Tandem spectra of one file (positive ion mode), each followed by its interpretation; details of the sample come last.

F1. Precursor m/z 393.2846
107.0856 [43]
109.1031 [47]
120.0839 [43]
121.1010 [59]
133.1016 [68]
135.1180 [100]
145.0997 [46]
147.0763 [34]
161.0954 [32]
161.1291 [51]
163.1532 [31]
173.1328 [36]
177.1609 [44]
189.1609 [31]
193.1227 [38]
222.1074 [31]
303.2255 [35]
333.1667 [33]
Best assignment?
Ion formula probably C21H37N4O3+. This spectrum alone may not be enough to confirm it. Elutes at 192 s.

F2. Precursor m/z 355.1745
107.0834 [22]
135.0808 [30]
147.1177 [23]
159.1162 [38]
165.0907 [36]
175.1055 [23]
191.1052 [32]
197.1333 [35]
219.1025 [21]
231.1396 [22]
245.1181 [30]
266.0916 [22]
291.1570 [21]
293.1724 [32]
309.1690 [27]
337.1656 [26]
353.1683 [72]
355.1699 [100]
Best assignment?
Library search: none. No formula scored well. Losses from the precursor: CH2O2 to 309.1690. Small ions: 159.1162 C12H15+, 135.0808 C9H11O+. Elutes at 191 s.

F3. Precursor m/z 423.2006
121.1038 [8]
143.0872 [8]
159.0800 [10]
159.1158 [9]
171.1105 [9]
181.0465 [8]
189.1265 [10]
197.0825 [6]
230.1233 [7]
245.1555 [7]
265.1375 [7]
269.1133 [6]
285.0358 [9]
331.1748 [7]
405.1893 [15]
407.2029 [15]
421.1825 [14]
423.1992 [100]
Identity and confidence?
Ion formula probably C20H32NaO8+. This scan alone may not settle the call. Elutes at 191 s.

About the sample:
Source: Atta texana
Mass spectrometer: maXis
Run details: method: C18 reversed phase LC, maXis Q-TOF, ESI positive; extract: dichloromethane-methanol (2:1); setting: fungus garden layer C; material: fungus garden
Study: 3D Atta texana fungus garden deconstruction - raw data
Tags: Atta texana, Fungus-growing Atta texana
MassIVE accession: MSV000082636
